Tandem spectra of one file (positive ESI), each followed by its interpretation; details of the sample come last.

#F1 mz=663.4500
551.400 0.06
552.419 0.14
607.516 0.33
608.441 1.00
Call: Composition C42H64O4P+; not identified further. This scan alone may not settle the call. Retention 20.9 min.

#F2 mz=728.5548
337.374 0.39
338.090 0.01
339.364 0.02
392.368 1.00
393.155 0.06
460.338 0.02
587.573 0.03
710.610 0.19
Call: Composition C41H79NO7P+; not identified further. This scan alone may not settle the call. Retention 21.8 min.

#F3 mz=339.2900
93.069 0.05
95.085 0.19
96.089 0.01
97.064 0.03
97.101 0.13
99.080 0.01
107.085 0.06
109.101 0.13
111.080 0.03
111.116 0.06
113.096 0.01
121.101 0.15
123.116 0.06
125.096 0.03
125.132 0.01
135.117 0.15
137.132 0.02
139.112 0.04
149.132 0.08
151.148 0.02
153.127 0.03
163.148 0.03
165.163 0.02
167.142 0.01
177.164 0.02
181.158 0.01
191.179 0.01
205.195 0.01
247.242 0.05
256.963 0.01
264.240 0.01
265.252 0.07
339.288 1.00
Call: Low-mass fragments fit 165.163 C12H21+, 163.148 C12H19+, 153.127 C10H17O+, 151.148 C11H19+, 149.132 C11H17+, 139.112 C9H15O+, 137.132 C10H17+, 135.117 C10H15+, 125.132 C9H17+, 125.096 C8H13O+, 123.116 C9H15+, 121.101 C9H13+, 111.116 C8H15+, 111.080 C7H11O+, 109.101 C8H13+, 107.085 C8H11+, 97.101 C7H13+, 97.064 C6H9O+, 95.085 C7H11+, 93.069 C7H9+. No confident formula. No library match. Retention 22.4 min.

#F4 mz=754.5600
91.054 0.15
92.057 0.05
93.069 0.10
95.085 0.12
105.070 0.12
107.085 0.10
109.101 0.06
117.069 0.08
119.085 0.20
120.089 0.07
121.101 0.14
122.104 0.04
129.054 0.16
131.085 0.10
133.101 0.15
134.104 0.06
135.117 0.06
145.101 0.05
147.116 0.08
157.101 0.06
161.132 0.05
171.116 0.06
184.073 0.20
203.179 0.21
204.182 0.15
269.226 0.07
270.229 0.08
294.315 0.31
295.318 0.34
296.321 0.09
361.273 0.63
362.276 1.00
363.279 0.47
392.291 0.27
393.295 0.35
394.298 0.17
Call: Low-mass fragments fit 171.116 C13H15+, 161.132 C12H17+, 157.101 C12H13+, 147.116 C11H15+, 145.101 C11H13+, 135.117 C10H15+, 133.101 C10H13+, 131.085 C10H11+, 129.054 C6H9O3+, 121.101 C9H13+, 119.085 C9H11+, 117.069 C9H9+, 109.101 C8H13+, 107.085 C8H11+, 105.070 C8H9+, 95.085 C7H11+, 93.069 C7H9+, 91.054 C7H7+. Often a marker: 91.054 (benzyl or tropylium); isomers are possible. No confident formula. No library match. Retention 21.6 min.

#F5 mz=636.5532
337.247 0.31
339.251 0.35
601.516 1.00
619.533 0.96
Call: C39H74NO5+; most likely C39H70O5 as [M+NH4]+. No structure assigned. Likely class: Glycerolipids. Retention 22.2 min.
Assigned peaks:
601.516 C39H69O4+ loss of H2O + NH3
339.251 C20H35O4+

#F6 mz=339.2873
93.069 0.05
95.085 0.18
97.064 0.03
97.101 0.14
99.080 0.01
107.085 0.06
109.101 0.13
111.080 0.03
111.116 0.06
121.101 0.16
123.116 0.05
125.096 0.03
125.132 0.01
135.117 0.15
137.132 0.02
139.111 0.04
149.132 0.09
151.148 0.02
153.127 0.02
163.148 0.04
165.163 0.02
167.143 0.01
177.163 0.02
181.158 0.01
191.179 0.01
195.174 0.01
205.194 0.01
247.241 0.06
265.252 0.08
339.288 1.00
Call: C21H39O3+; most likely C21H40O4 as [M+H-H2O]+. No structure assigned. Retention 23.1 min.
Assigned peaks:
339.288 C21H39O3+ (precursor)
265.252 C18H33O+ loss of C3H6O2
247.241 C18H31+ loss of C3H8O3
205.194 C15H25+
195.174 C13H23O+
191.179 C14H23+
181.158 C12H21O+
177.163 C13H21+
167.143 C11H19O+
165.163 C12H21+
163.148 C12H19+
153.127 C10H17O+
151.148 C11H19+
149.132 C11H17+
139.111 C9H15O+
137.132 C10H17+
135.117 C10H15+
125.132 C9H17+
125.096 C8H13O+
123.116 C9H15+
121.101 C9H13+
111.116 C8H15+
111.080 C7H11O+
109.101 C8H13+
107.085 C8H11+
99.080 C6H11O+
97.101 C7H13+
97.064 C6H9O+
95.085 C7H11+
93.069 C7H9+

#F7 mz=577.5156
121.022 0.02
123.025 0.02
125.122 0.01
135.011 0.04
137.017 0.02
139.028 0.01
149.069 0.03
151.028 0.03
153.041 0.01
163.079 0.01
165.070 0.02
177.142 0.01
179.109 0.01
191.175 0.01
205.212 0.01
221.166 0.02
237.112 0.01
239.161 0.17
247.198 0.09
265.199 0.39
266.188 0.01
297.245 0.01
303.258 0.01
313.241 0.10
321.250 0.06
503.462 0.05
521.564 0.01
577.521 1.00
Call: Composition C37H69O4+; not identified further. This scan alone may not settle the call. Retention 23.1 min.

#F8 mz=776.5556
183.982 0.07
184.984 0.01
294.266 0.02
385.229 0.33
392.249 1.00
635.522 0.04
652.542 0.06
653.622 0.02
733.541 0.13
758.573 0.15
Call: Composition C45H79NO7P+; not identified further. Likely class: Glycerophospholipids. This scan alone may not settle the call. Retention 21.4 min.
Assigned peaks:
652.542 C39H75NO4P+

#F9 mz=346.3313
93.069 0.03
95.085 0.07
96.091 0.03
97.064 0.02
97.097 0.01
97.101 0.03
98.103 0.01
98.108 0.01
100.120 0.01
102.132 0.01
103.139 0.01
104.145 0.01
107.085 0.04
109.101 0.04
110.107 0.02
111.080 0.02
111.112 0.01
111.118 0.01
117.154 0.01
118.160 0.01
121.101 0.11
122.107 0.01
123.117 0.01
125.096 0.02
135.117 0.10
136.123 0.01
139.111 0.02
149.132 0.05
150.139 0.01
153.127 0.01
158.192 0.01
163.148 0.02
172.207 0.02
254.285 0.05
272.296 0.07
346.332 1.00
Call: Low-mass fragments fit 139.111 C9H15O+, 135.117 C10H15+, 125.096 C8H13O+, 121.101 C9H13+, 111.080 C7H11O+, 109.101 C8H13+, 107.085 C8H11+, 97.101 C7H13+, 97.064 C6H9O+, 95.085 C7H11+, 93.069 C7H9+. No confident formula. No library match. Retention 22.5 min.

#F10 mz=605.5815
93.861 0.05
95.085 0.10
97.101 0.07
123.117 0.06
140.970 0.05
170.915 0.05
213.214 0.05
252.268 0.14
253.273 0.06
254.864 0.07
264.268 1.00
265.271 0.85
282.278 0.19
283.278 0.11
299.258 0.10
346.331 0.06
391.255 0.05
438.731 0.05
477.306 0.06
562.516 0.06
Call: Low-mass fragments fit 97.101 C7H13+, 95.085 C7H11+. No confident formula. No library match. Retention 22.6 min.

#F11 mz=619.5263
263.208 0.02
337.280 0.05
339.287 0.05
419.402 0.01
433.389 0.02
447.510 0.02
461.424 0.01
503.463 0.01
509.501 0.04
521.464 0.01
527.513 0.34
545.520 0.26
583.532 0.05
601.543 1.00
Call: Likely inorganic or metal-containing ion. Retention 22.3 min.

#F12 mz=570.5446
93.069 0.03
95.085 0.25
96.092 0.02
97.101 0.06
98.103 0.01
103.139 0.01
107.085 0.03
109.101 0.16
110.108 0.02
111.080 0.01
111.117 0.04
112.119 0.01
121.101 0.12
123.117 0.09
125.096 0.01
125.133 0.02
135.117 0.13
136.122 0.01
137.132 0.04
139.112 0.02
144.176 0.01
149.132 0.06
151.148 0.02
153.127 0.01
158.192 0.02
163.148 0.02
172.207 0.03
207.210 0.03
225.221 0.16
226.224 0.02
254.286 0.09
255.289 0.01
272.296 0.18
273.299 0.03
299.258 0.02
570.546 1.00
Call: Low-mass fragments fit 163.148 C12H19+, 151.148 C11H19+, 149.132 C11H17+, 139.112 C9H15O+, 137.132 C10H17+, 135.117 C10H15+, 125.133 C9H17+, 123.117 C9H15+, 121.101 C9H13+, 111.117 C8H15+, 111.080 C7H11O+, 109.101 C8H13+, 107.085 C8H11+, 97.101 C7H13+, 95.085 C7H11+, 93.069 C7H9+. No confident formula. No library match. Retention 22.4 min.

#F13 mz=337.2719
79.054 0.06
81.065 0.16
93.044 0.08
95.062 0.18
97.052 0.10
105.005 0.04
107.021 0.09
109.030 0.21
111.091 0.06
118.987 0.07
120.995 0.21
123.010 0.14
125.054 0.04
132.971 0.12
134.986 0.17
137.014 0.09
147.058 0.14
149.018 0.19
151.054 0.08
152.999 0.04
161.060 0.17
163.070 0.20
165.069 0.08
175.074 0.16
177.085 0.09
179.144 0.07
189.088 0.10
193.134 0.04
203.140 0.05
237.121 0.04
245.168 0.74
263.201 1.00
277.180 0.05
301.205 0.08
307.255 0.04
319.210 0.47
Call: Best ion formula, uncertain: C21H37O3+. Some main peaks are unassigned, so the spectrum may be mixed. Retention 22.3 min.

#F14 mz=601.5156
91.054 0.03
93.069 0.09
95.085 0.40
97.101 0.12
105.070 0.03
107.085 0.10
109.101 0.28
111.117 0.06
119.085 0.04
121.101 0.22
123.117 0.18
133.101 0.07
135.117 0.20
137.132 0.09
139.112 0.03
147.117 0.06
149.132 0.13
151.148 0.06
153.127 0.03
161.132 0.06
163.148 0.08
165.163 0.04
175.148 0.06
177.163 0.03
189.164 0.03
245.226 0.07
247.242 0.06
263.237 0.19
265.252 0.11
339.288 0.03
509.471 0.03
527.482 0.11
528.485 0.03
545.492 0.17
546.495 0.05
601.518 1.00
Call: Best ion formula, uncertain: C39H69O4+. Retention 22.2 min.
Assigned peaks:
601.518 C39H69O4+ (precursor)
545.492 C36H65O3+ loss of C3H4O
527.482 C36H63O2+ loss of C3H6O2
509.471 C36H61O+ loss of C3H8O3
339.288 C21H39O3+
265.252 C18H33O+
263.237 C18H31O+
247.242 C18H31+
245.226 C18H29+
189.164 C14H21+
177.163 C13H21+
175.148 C13H19+
165.163 C12H21+
163.148 C12H19+
161.132 C12H17+
153.127 C10H17O+
151.148 C11H19+
149.132 C11H17+
147.117 C11H15+
139.112 C9H15O+
137.132 C10H17+
135.117 C10H15+
133.101 C10H13+
123.117 C9H15+
121.101 C9H13+
119.085 C9H11+
111.117 C8H15+
109.101 C8H13+
107.085 C8H11+
105.070 C8H9+
97.101 C7H13+
95.085 C7H11+
93.069 C7H9+
91.054 C7H7+

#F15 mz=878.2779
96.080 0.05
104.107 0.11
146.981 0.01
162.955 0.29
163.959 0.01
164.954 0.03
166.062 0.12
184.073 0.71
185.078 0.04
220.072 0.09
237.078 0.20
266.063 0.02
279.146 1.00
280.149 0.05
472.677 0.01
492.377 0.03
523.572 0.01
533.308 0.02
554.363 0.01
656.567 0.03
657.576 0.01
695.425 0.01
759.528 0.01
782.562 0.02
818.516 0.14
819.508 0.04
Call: Low-mass fragments fit 104.107 C5H14NO+, 96.080 C6H10N+. No confident formula. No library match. Retention 21.5 min.

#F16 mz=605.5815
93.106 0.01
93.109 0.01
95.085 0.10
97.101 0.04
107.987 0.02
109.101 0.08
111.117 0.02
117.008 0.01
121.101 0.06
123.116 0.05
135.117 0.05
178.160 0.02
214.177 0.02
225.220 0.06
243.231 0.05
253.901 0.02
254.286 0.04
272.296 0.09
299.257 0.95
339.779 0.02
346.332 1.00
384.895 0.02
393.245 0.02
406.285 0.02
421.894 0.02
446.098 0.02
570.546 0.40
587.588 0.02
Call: Mass differences fit H2O + NH3 to 570.546. Low-mass fragments fit 135.117 C10H15+, 121.101 C9H13+, 109.101 C8H13+, 95.085 C7H11+. No confident formula. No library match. Retention 22.4 min.

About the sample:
Mass spectrometer: LTQ Velos ETD
Sample: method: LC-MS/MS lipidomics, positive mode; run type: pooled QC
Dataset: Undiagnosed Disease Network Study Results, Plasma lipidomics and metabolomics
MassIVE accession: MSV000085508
